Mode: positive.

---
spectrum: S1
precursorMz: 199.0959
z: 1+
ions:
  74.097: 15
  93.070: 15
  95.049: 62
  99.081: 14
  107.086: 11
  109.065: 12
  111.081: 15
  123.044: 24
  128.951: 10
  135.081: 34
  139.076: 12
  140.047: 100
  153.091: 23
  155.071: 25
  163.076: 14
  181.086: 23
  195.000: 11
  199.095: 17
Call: Likely formula C10H14O4 ([M+H]+, ion C10H15O4+). This scan alone may not settle the call. Confidence 0.81. Retention time: 64 s.
Peak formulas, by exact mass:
  199.095 C10H15O4+ precursor
  181.086 C10H13O3+
  163.076 C10H11O2+
  155.071 C8H11O3+
  153.091 C9H13O2+
  140.047 C7H8O3+•
  139.076 C8H11O2+
  135.081 C9H11O+
  123.044 C7H7O2+
  111.081 C7H11O+
  109.065 C7H9O+
  107.086 C8H11+
  99.081 C6H11O+
  95.049 C6H7O+
  93.070 C7H9+

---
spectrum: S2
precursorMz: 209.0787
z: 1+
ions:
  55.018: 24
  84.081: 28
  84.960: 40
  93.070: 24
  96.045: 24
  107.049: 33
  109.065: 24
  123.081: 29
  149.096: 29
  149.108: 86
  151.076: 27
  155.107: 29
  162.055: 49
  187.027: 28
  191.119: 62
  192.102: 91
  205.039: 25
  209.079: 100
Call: Low-mass fragments fit 93.070 C7H9+, 55.018 C3H3O+. Retention time: 63 s.

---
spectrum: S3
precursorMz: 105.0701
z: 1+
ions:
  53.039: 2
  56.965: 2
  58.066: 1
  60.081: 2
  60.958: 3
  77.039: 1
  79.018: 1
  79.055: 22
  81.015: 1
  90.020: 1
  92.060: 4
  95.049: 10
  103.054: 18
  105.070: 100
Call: The ion is C8H9+. This scan alone may not settle the call. Retention time: 63 s.

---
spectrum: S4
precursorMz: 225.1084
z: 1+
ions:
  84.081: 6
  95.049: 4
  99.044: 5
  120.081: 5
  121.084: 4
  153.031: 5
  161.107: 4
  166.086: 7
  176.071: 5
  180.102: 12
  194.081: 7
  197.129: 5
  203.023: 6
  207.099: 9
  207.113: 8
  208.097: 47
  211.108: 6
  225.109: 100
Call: Precursor loses H2O to 207.099. Retention time: 62 s.

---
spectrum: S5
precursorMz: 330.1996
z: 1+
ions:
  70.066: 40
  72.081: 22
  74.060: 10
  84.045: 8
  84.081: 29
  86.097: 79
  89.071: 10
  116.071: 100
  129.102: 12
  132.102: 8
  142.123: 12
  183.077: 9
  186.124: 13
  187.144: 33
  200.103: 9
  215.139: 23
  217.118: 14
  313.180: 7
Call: Tentatively Ile-Thr-Pro, CCC(C)C(N)C(=O)NC(C(=O)N1CCCC1C(=O)O)C(C)O or a related isomer (C15H27N3O5, [M+H]+). Likely class: Carboxylic acids and derivatives. Confidence 0.51. Retention time: 63 s.
Peak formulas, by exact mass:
  217.118 C9H17N2O4+
  215.139 C10H19N2O3+
  200.103 C8H14N3O3+
  187.144 C9H19N2O2+
  186.124 C8H16N3O2+
  183.077 C8H11N2O3+
  142.123 C8H16NO+
  132.102 C6H14NO2+
  129.102 C6H13N2O+
  116.071 C5H10NO2+
  89.071 C3H9N2O+
  86.097 C5H12N+
  84.081 C5H10N+
  84.045 C4H6NO+
  74.060 C3H8NO+
  72.081 C4H10N+
  70.066 C4H8N+
Ranked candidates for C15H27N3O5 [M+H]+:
  Ile-Thr-Pro, CCC(C)C(N)C(=O)NC(C(=O)N1CCCC1C(=O)O)C(C)O: 0.09
  Leu-Thr-Pro, CC(C)CC(N)C(=O)NC(C(=O)N1CCCC1C(=O)O)C(C)O: 0.07
  not listed: 0.84

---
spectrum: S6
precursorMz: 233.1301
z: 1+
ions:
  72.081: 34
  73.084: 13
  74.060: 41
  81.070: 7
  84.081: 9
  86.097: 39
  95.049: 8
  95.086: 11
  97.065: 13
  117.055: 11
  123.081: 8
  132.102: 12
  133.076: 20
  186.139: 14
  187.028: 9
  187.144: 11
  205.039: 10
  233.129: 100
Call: Tentative composition C13H17N2O2+. This scan alone may not settle the call. Confidence 0.63. Retention time: 64 s.
Peak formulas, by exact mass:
  233.129 C13H17N2O2+ precursor
  133.076 C8H9N2+
  123.081 C8H11O+
  97.065 C6H9O+
  95.086 C7H11+
  95.049 C6H7O+
  86.097 C5H12N+
  84.081 C5H10N+
  81.070 C6H9+
  74.060 C3H8NO+
  72.081 C4H10N+

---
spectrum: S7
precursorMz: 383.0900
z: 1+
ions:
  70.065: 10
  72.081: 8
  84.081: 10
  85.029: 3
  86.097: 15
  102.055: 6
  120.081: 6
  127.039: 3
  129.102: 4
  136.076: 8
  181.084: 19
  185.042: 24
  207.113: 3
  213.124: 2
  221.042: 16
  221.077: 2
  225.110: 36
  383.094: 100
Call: Low-mass fragments fit 120.081 C8H10N+, 102.055 C4H8NO2+, 86.097 C5H12N+, 85.029 C4H5O2+, 84.081 C5H10N+, 72.081 C4H10N+, 70.065 C4H8N+. Possible markers: 120.081 (phenylalanine immonium), 86.097 (leucine or isoleucine immonium), 84.081 (lysine or pipecolate immonium). Retention time: 64 s.

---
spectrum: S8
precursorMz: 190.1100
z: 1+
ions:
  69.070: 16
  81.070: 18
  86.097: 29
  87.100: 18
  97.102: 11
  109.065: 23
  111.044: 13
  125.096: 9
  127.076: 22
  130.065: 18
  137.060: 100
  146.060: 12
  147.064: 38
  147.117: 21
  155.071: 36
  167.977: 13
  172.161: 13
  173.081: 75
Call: Low-mass fragments fit 130.065 C9H8N+, 97.102 C7H13+, 86.097 C5H12N+, 81.070 C6H9+, 69.070 C5H9+. Possible markers: 130.065 (indole methylene), 86.097 (leucine or isoleucine immonium). Retention time: 62 s.

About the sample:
Source: Homo sapiens
MS platform: Q Exactive
Study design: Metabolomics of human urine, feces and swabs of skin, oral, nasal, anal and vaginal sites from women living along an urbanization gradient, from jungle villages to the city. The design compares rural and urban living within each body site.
Extract: ethanol-water (9:1)
Method: C18 positive ESI, Q Exactive
Material: feces
Clinical group: healthy
Dataset: Amerindians UrbanizationGradient
Accession: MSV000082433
